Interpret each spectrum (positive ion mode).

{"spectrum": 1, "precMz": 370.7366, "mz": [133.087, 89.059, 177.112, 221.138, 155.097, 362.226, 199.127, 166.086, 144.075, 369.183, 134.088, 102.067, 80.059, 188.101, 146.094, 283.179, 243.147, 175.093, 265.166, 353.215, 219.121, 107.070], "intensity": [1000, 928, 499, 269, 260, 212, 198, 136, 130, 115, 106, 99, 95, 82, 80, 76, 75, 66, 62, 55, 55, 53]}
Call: Fragments with one fitting formula: 107.070 C4H11O3+, 89.059 C4H9O2+. Commonly read as 89.059 (polyethylene glycol unit), though other structures fit. No formula scored well. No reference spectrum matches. Retention 3.2 min.

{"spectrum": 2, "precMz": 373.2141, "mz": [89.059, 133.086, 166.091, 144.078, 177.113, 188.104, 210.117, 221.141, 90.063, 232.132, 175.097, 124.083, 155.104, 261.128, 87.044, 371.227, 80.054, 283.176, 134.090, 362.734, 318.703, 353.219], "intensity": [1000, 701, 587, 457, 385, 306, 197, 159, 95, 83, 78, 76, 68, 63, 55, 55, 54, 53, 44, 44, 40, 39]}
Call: Likely magnesium adduct ion: MgC11H33N4O8+. Estimated probability 0.58. Retention 3.2 min.

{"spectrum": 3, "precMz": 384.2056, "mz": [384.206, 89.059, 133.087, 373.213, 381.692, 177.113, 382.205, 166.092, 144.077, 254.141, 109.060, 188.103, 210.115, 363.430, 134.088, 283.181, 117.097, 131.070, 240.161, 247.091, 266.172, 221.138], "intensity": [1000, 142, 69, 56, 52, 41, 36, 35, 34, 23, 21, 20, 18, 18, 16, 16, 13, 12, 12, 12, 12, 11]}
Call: Fragments with one fitting formula: 133.087 C6H13O3+, 89.059 C4H9O2+. Commonly read as 133.087 (polyethylene glycol unit), 89.059 (polyethylene glycol unit), though other structures fit. No formula scored well. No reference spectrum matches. Retention 3.2 min.

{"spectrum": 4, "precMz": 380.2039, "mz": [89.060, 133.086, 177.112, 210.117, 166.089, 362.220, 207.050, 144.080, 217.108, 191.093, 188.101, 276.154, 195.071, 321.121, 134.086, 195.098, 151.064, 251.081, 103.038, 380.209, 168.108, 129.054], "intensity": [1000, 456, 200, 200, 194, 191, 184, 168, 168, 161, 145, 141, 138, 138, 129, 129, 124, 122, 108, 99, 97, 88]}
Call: Fragments with one fitting formula: 133.086 C6H13O3+, 89.060 C4H9O2+. Commonly read as 133.086 (polyethylene glycol unit), 89.060 (polyethylene glycol unit), though other structures fit. No formula scored well. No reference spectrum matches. Retention 3.2 min.

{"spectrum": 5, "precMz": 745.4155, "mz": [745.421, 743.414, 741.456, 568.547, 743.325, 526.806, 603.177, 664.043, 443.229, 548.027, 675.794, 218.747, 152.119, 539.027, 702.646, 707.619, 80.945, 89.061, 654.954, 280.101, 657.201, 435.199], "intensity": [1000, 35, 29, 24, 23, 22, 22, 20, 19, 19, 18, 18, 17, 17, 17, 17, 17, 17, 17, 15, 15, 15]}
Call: Best ion formula, uncertain: C32H66NaO17+. This scan alone may not settle the call. Retention 3.2 min.

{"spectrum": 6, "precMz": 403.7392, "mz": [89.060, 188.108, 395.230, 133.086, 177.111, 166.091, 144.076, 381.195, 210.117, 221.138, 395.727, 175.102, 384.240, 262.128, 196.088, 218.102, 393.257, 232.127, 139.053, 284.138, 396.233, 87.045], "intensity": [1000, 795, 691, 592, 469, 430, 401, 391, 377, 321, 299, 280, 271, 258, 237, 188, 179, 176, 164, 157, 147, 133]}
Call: Fragments with one fitting formula: 144.076 C5H10N3O2+, 89.060 C4H9O2+, 87.045 C4H7O2+. Commonly read as 89.060 (polyethylene glycol unit), though other structures fit. No formula scored well. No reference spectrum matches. Retention 3.2 min.

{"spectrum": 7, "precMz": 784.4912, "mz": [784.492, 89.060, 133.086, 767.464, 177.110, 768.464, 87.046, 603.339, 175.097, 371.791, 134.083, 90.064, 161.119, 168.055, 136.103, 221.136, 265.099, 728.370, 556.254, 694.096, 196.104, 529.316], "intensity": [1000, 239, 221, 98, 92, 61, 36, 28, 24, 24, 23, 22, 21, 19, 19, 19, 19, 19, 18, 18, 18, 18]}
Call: C34H70O18, seen as [M+NH4]+; assigned to HO-PEG17-OH, OCCOCCOCCOCCOCCOCCOCCOCCOCCOCCOCCOCCOCCOCCOCCOCCOCCO. This scan alone may not settle the call. Estimated probability 0.91. Retention 3.2 min.
Structure candidates for C34H70O18 [M+NH4]+, most likely first: 0.91 HO-PEG17-OH, OCCOCCOCCOCCOCCOCCOCCOCCOCCOCCOCCOCCOCCOCCOCCOCCOCCO; 0.09 none of these
Peaks: 89.060 C4H9O2+ (*CCOCCO); 133.086 C6H13O3+ (*CCOCCOCCO); 175.097 C8H15O4+; 265.099 C21H13+; 767.464 C34H71O18+ (NH3 lost); 784.492 C34H74NO18+ (precursor)

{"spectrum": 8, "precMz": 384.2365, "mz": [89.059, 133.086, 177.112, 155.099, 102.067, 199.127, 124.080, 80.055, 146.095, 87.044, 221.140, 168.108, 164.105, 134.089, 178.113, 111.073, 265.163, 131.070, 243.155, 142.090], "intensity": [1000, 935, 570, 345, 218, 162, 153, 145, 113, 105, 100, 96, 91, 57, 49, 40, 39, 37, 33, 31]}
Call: Fragments with one fitting formula: 89.059 C4H9O2+, 87.044 C4H7O2+. Commonly read as 89.059 (polyethylene glycol unit), though other structures fit. Tentative formulas, best first: C20H34NO6+, score 0.26. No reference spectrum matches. Retention 3.2 min.

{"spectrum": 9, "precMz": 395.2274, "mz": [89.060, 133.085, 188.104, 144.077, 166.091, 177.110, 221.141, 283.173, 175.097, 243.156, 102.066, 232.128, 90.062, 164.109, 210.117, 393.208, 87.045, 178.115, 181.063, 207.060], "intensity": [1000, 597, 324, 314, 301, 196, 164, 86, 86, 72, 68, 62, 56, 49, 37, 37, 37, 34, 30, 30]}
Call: Best ion formula, uncertain: C18H35O9+. Another ion of the same compound would help confirm this. Estimated probability 0.60. Retention 3.2 min.
Peaks: 89.060 C4H9O2+; 133.085 C6H13O3+; 175.097 C8H15O4+; 283.173 C12H27O7+

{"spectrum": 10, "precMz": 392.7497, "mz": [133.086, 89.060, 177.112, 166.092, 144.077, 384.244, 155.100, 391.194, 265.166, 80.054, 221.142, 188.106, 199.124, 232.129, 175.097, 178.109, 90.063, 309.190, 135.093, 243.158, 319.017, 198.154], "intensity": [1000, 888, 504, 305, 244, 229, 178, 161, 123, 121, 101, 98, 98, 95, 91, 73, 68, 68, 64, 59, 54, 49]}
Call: Fragments with one fitting formula: 133.086 C6H13O3+, 89.060 C4H9O2+. Commonly read as 133.086 (polyethylene glycol unit), 89.060 (polyethylene glycol unit), though other structures fit. No formula scored well. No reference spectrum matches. Retention 3.2 min.

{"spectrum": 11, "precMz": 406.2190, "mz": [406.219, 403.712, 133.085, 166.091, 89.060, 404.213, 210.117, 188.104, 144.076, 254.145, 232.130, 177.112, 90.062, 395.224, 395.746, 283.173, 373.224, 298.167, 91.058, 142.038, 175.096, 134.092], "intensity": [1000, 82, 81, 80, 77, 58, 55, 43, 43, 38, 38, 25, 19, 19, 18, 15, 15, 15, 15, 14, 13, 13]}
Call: Likely magnesium adduct ion: MgC16H35N4O4Cl+. Estimated probability 0.51. Retention 3.2 min.

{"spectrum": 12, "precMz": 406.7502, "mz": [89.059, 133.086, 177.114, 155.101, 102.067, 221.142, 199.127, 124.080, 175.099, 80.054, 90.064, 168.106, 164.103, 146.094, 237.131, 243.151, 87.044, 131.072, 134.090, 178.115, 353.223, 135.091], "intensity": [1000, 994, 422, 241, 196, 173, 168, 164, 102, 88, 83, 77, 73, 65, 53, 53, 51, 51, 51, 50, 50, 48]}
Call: Fragments with one fitting formula: 133.086 C6H13O3+, 89.059 C4H9O2+, 87.044 C4H7O2+. Commonly read as 133.086 (polyethylene glycol unit), 89.059 (polyethylene glycol unit), though other structures fit. No formula scored well. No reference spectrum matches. Retention 3.3 min.

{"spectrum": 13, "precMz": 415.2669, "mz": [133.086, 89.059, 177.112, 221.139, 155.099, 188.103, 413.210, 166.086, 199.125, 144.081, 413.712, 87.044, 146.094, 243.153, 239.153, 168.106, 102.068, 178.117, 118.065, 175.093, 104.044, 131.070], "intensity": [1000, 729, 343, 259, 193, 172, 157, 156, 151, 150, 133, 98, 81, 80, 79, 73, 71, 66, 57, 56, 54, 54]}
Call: Fragments with one fitting formula: 144.081 C10H10N+, 133.086 C6H13O3+, 131.070 C6H11O3+, 118.065 C8H8N+, 89.059 C4H9O2+, 87.044 C4H7O2+. Commonly read as 133.086 (polyethylene glycol unit), 89.059 (polyethylene glycol unit), though other structures fit. No formula scored well. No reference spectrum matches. Retention 3.3 min.

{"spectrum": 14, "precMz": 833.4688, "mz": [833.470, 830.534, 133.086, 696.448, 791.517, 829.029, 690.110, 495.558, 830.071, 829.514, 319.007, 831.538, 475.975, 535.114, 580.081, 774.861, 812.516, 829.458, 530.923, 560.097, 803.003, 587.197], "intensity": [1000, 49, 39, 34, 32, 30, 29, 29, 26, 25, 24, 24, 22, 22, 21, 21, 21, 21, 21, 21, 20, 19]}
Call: Best ion formula, uncertain: C36H74NaO19+. Another ion of the same compound would help confirm this. Retention 3.3 min.

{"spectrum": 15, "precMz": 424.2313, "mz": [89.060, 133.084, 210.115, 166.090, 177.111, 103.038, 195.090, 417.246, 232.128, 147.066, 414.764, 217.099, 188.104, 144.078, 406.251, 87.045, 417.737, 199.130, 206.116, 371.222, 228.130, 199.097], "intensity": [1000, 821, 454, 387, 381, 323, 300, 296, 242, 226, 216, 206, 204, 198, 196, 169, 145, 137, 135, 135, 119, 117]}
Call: Best ion formula, uncertain: C22H34NO7+. This scan alone may not settle the call. Retention 3.3 min.

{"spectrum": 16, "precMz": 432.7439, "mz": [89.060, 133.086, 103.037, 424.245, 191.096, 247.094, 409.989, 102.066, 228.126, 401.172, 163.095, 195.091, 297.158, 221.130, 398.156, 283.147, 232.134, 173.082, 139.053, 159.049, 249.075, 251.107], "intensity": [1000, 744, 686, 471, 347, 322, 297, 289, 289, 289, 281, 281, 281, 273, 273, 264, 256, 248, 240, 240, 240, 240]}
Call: Fragments with one fitting formula: 133.086 C6H13O3+, 89.060 C4H9O2+. Commonly read as 133.086 (polyethylene glycol unit), 89.060 (polyethylene glycol unit), though other structures fit. No formula scored well. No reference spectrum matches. Retention 3.3 min.

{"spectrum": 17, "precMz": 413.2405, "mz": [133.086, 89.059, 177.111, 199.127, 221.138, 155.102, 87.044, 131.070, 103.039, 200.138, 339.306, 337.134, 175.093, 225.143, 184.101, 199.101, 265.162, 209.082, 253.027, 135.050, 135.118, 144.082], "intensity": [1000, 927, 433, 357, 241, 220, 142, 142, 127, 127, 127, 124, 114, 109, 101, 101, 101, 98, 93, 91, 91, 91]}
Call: Likely magnesium adduct ion: MgC15H39N3O6S+. Estimated probability 0.61. Retention 3.3 min.

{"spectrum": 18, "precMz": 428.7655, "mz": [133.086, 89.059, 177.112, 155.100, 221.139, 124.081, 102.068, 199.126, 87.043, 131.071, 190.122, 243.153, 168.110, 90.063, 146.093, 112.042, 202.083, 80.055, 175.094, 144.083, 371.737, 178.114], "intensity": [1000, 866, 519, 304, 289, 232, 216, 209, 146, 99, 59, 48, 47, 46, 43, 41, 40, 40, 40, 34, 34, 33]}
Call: Fragments with one fitting formula: 131.071 C6H11O3+, 89.059 C4H9O2+, 87.043 C4H7O2+. Commonly read as 89.059 (polyethylene glycol unit), though other structures fit. No formula scored well. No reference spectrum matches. Retention 3.3 min.

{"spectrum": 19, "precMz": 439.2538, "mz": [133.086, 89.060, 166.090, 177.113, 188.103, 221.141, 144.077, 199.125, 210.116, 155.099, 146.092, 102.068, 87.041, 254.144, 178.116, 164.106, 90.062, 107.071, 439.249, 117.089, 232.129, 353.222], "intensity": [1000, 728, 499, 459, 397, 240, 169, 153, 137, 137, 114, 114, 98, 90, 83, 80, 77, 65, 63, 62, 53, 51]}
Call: Best ion formula, uncertain: C20H39O10+. Another ion of the same compound would help confirm this. Estimated probability 0.56. Retention 3.3 min.
Peaks: 89.060 C4H9O2+; 133.086 C6H13O3+; 177.113 C8H17O4+; 439.249 C20H39O10+ (precursor)

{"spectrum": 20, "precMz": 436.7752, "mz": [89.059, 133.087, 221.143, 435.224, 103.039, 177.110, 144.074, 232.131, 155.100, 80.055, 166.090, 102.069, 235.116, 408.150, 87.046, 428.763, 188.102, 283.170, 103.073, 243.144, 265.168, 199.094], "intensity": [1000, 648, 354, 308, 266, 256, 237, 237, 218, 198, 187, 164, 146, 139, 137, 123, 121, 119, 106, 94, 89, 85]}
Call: Fragments with one fitting formula: 103.039 C4H7O3+, 89.059 C4H9O2+. Commonly read as 89.059 (polyethylene glycol unit), though other structures fit. No formula scored well. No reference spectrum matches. Retention 3.3 min.

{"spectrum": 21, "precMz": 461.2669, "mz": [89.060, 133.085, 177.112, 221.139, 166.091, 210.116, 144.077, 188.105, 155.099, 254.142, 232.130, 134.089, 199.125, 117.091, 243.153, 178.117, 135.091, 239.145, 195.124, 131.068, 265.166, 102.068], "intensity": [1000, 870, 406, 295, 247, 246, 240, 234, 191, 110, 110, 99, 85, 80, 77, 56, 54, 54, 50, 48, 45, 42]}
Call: Fragments with one fitting formula: 135.091 C8H11N2+, 117.091 C6H13O2+, 89.060 C4H9O2+. Commonly read as 89.060 (polyethylene glycol unit), though other structures fit. No formula scored well. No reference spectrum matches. Retention 3.4 min.

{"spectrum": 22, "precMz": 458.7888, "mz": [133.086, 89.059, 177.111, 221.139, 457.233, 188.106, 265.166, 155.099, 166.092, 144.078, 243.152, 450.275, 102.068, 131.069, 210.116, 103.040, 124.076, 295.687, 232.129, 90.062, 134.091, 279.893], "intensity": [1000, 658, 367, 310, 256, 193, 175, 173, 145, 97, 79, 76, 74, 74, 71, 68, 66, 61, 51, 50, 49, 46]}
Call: Fragments with one fitting formula: 124.076 C7H10NO+, 103.040 C4H7O3+, 89.059 C4H9O2+. Commonly read as 89.059 (polyethylene glycol unit), though other structures fit. No formula scored well. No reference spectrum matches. Retention 3.4 min.

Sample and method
Organism or sample type: Homo sapiens
MS platform: maXis impact HD
Sample: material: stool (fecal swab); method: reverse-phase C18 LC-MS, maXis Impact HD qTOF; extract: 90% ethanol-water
Project: American Gut Phase 1 - Metabolomics
Keywords: human, stool, fecal, metabolome
